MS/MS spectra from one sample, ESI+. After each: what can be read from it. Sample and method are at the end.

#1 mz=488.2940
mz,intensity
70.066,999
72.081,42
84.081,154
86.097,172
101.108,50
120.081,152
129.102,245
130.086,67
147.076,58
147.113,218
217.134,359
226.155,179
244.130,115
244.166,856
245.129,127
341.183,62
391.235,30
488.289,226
Fragments with one fitting formula: 147.113 C6H15N2O2+, 147.076 C5H11N2O3+, 130.086 C6H12NO2+, 129.102 C6H13N2O+, 120.081 C8H10N+, 86.097 C5H12N+, 84.081 C5H10N+, 70.066 C4H8N+. Commonly read as 120.081 (phenylalanine immonium), 86.097 (leucine or isoleucine immonium), 84.081 (lysine or pipecolate immonium), though other structures fit. It comes off at 280 s.

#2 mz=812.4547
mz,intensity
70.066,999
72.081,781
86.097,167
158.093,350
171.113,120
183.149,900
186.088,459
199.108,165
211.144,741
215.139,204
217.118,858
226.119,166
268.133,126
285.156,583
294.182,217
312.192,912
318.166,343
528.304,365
Ion formula probably C36H62N9O12+. Confidence 0.74. It comes off at 280 s.
Assigned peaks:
  318.166: C13H24N3O6+
  294.182: C15H24N3O3+
  285.156: C12H21N4O4+
  268.133: C17H18NO2+
  226.119: C10H16N3O3+
  217.118: C9H17N2O4+
  215.139: C10H19N2O3+
  211.144: C11H19N2O2+
  199.108: C9H15N2O3+
  186.088: C7H12N3O3+
  183.149: C10H19N2O+
  171.113: C8H15N2O2+
  158.093: C6H12N3O2+
  86.097: C5H12N+
  72.081: C4H10N+
  70.066: C4H8N+

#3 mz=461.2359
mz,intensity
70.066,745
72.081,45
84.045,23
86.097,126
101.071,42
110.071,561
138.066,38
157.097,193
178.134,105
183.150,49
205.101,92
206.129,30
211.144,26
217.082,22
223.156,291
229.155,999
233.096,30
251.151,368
Fragments with one fitting formula: 157.097 C7H13N2O2+, 110.071 C5H8N3+, 86.097 C5H12N+, 70.066 C4H8N+. Commonly read as 110.071 (histidine immonium), 70.066 (proline immonium), though other structures fit. Tentative formulas, best first: C18H33N6O8+ (98% of fragment height). It comes off at 280 s.

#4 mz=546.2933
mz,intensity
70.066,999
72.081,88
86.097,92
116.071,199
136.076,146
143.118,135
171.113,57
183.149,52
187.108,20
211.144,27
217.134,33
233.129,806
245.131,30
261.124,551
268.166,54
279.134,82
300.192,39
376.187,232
[M+H]+ of C27H39N5O7; a weak lead is CC(N)C(=O)NC(C(=O)N1CCCC1C(=O)NC(Cc1ccc(O)cc1)C(=O)N1CCCC1C(=O)O)C(C)C or something close to it. Class: Polypeptides. Confidence 0.58. It comes off at 281 s.
Assigned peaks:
  376.187: C19H26N3O5+
  279.134: C14H19N2O4+
  268.166: C13H22N3O3+
  261.124: C14H17N2O3+
  233.129: C13H17N2O2+
  183.149: C10H19N2O+
  171.113: C8H15N2O2+
  143.118: C7H15N2O+
  136.076: C8H10NO+
  116.071: C5H10NO2+
  86.097: C5H12N+
  72.081: C4H10N+
  70.066: C4H8N+
Structure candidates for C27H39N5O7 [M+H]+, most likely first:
  58% CC(N)C(=O)NC(C(=O)N1CCCC1C(=O)NC(Cc1ccc(O)cc1)C(=O)N1CCCC1C(=O)O)C(C)C
  42% other

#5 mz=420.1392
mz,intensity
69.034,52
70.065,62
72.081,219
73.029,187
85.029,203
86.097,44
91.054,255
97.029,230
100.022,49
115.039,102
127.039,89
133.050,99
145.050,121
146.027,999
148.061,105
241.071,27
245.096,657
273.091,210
Fragments with one fitting formula: 148.061 C5H10NO4+, 145.050 C6H9O4+, 133.050 C5H9O4+, 127.039 C6H7O3+, 115.039 C5H7O3+, 97.029 C5H5O2+, 91.054 C7H7+, 85.029 C4H5O2+, 73.029 C3H5O2+, 72.081 C4H10N+, 70.065 C4H8N+, 69.034 C4H5O+. Commonly read as 91.054 (benzyl or tropylium), though other structures fit. Tentative formulas, best first: C20H23FN3O4S+ (98% of fragment height). It comes off at 281 s.

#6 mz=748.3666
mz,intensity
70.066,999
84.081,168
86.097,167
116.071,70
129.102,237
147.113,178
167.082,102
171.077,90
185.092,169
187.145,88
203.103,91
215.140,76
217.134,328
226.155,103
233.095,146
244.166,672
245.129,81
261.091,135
Likely CSCCC(NC(=O)C(N)CCC(=O)O)C(=O)N1CCCC1C(=O)NC(Cc1ccccc1)C(=O)N1CCCC1C(=O)NC(CCCCN)C(=O)O or a close isomer (C35H53N7O9S, [M+H]+). Class: Polypeptides. Confidence 0.76. It comes off at 282 s.
Assigned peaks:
  245.129: C14H17N2O2+
  244.166: C11H22N3O3+
  226.155: C11H20N3O2+
  217.134: C13H17N2O+
  215.140: C10H19N2O3+
  187.145: C9H19N2O2+
  185.092: C8H13N2O3+
  171.077: C7H11N2O3+
  167.082: C8H11N2O2+
  147.113: C6H15N2O2+
  129.102: C6H13N2O+
  116.071: C5H10NO2+
  86.097: C5H12N+
  84.081: C5H10N+
  70.066: C4H8N+
Structure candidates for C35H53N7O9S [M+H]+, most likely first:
  76% CSCCC(NC(=O)C(N)CCC(=O)O)C(=O)N1CCCC1C(=O)NC(Cc1ccccc1)C(=O)N1CCCC1C(=O)NC(CCCCN)C(=O)O
  24% other

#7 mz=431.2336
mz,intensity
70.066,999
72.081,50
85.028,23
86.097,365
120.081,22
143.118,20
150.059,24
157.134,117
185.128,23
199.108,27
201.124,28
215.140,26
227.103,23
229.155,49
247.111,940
[M+H]+ of C19H34N4O5S; a weak lead is CSCCC(NC(=O)C1CCCN1C(=O)C(CC(C)C)NC(=O)C(C)N)C(=O)O or something close to it. Class: Polypeptides. Confidence 0.52. It comes off at 282 s.
Assigned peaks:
  247.111: C10H19N2O3S+
  229.155: C11H21N2O3+
  157.134: C8H17N2O+
  86.097: C5H12N+
  72.081: C4H10N+
  70.066: C4H8N+
Structure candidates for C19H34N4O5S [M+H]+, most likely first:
  26% CCC(C)C(NC(=O)C(C)N)C(=O)N1CCCC1C(=O)NC(CCSC)C(=O)O
  16% CSCCC(NC(=O)C1CCCN1C(=O)C(CC(C)C)NC(=O)C(C)N)C(=O)O
  58% other

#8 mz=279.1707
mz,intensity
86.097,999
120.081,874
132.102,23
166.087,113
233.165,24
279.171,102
[M+H]+ of C15H22N2O3; a weak lead is H-Leu-Phe-OH, CC(C)CC(N)C(=O)NC(Cc1ccccc1)C(=O)O or something close to it. Class: Carboxylic acids and derivatives. Confidence 0.53. It comes off at 287 s.
Assigned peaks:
  279.171: C15H23N2O3+ (precursor)
  166.087: C9H12NO2+
  120.081: C8H10N+
  86.097: C5H12N+
Structure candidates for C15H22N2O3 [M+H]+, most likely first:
  53% H-Leu-Phe-OH, CC(C)CC(N)C(=O)NC(Cc1ccccc1)C(=O)O
  6% H-Ile-Phe, CCC(C)C(N)C(=O)NC(Cc1ccccc1)C(=O)O
  41% other

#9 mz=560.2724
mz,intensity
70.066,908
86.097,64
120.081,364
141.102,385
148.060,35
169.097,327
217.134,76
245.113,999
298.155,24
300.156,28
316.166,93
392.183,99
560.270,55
Likely CC(N)C(=O)N1CCCC1C(=O)NC(Cc1ccccc1)C(=O)N1CCCC1C(=O)NC(CCC(=O)O)C(=O)O or a close isomer (C27H37N5O8, [M+H]+). Class: Polypeptides. Confidence 0.77. It comes off at 288 s.
Assigned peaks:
  560.270: C27H38N5O8+ (precursor)
  392.183: C19H26N3O6+
  316.166: C17H22N3O3+
  245.113: C10H17N2O5+
  217.134: C13H17N2O+
  169.097: C8H13N2O2+
  141.102: C7H13N2O+
  120.081: C8H10N+
  86.097: C5H12N+
  70.066: C4H8N+
Structure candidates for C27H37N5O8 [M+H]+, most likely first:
  77% CC(N)C(=O)N1CCCC1C(=O)NC(Cc1ccccc1)C(=O)N1CCCC1C(=O)NC(CCC(=O)O)C(=O)O
  23% other

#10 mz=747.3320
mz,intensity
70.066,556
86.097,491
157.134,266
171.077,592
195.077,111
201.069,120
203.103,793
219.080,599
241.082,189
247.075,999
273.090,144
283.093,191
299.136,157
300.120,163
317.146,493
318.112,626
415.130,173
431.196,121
Fragments with one fitting formula: 171.077 C7H11N2O3+, 157.134 C8H17N2O+, 86.097 C5H12N+, 70.066 C4H8N+. Commonly read as 86.097 (leucine or isoleucine immonium), 70.066 (proline immonium), though other structures fit. It comes off at 289 s.

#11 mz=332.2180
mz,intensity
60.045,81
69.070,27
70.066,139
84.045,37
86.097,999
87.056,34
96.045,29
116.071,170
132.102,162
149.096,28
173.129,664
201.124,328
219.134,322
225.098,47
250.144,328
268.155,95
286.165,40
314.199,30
[M+H]+ of C15H29N3O5; a weak lead is Leu-Ser-Ile, CCC(C)C(NC(=O)C(CO)NC(=O)C(N)CC(C)C)C(=O)O or something close to it. Confidence 0.51. It comes off at 290 s.
Assigned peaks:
  286.165: C14H24NO5+ (loss of CH6N2)
  268.155: C14H22NO4+ (loss of CH8N2O)
  250.144: C14H20NO3+ (loss of CH10N2O2)
  219.134: C9H19N2O4+
  201.124: C9H17N2O3+
  173.129: C8H17N2O2+
  132.102: C6H14NO2+
  116.071: C5H10NO2+
  86.097: C5H12N+
  70.066: C4H8N+
  60.045: C2H6NO+
Structure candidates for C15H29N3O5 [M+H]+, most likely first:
  11% Ile-Ser-Ile, CCC(C)C(N)C(=O)NC(CO)C(=O)NC(C(=O)O)C(C)CC
  6% Leu-Ser-Leu, CC(C)CC(N)C(=O)NC(CO)C(=O)NC(CC(C)C)C(=O)O
  4% Ile-Ser-Leu, CCC(C)C(N)C(=O)NC(CO)C(=O)NC(CC(C)C)C(=O)O
  4% Leu-Ser-Ile, CCC(C)C(NC(=O)C(CO)NC(=O)C(N)CC(C)C)C(=O)O
  75% other

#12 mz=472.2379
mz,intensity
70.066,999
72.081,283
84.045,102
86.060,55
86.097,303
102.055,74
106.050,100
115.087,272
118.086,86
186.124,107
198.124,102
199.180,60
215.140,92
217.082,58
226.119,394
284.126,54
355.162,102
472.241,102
Fragments with one fitting formula: 118.086 C5H12NO2+, 115.087 C5H11N2O+, 106.050 C3H8NO3+, 102.055 C4H8NO2+, 86.097 C5H12N+, 86.060 C4H8NO+, 84.045 C4H6NO+, 72.081 C4H10N+, 70.066 C4H8N+. Commonly read as 86.097 (leucine or isoleucine immonium), 70.066 (proline immonium), though other structures fit. Tentative formulas, best first: C18H35N5NaO8+ (100% of fragment height); C24H34N5O3S+ (94% of fragment height). It comes off at 290 s.

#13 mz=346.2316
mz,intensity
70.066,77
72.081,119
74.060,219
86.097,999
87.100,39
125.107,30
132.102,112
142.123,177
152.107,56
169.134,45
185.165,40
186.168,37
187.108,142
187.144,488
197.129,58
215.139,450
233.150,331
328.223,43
Fragments with one fitting formula: 142.123 C8H16NO+, 132.102 C6H14NO2+, 86.097 C5H12N+, 74.060 C3H8NO+, 72.081 C4H10N+, 70.066 C4H8N+. Commonly read as 86.097 (leucine or isoleucine immonium), though other structures fit. It comes off at 290 s.

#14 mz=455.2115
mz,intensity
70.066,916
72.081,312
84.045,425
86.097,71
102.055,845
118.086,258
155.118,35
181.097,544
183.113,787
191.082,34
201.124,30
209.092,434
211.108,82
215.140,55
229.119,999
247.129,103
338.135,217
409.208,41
Ion C20H31N4O8+, likely [M+H]+ of C20H30N4O8; structure open. Class: Polypeptides. Confidence 0.87. It comes off at 291 s.
Assigned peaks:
  409.208: C19H29N4O6+ (loss of CH2O2)
  338.135: C15H20N3O6+
  247.129: C10H19N2O5+
  229.119: C10H17N2O4+
  215.140: C10H19N2O3+
  211.108: C10H15N2O3+
  209.092: C10H13N2O3+
  183.113: C9H15N2O2+
  181.097: C9H13N2O2+
  118.086: C5H12NO2+
  102.055: C4H8NO2+
  86.097: C5H12N+
  84.045: C4H6NO+
  72.081: C4H10N+
  70.066: C4H8N+
Structure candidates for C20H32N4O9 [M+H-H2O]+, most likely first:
  10% CC(C)C(NC(=O)C(CCC(=O)O)NC(=O)C1CCCN1C(=O)C(N)CCC(=O)O)C(=O)O (in silico)
  90% other

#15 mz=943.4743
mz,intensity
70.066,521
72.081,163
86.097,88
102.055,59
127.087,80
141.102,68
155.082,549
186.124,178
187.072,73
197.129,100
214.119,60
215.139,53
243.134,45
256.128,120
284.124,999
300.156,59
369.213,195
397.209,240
Ion formula probably C40H67N10O16+. Confidence 0.74. It comes off at 292 s.
Assigned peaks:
  284.124: C12H18N3O5+
  243.134: C11H19N2O4+
  215.139: C10H19N2O3+
  214.119: C9H16N3O3+
  197.129: C10H17N2O2+
  187.072: C7H11N2O4+
  186.124: C8H16N3O2+
  155.082: C7H11N2O2+
  141.102: C7H13N2O+
  127.087: C6H11N2O+
  102.055: C4H8NO2+
  86.097: C5H12N+
  72.081: C4H10N+
  70.066: C4H8N+

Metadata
Source given for the study: 818|Bacteroides thetaiotaomicron
Mass spectrometer: Q Exactive
Preparation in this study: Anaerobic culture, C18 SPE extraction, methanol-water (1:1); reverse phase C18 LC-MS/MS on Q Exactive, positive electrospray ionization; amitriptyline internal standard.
Sample: time: 0 h; treatment: Tomato extract; extract: C18 SPE, methanol-water (1:1); method: C18 reverse phase, positive mode, Q Exactive; medium: PSB
Study: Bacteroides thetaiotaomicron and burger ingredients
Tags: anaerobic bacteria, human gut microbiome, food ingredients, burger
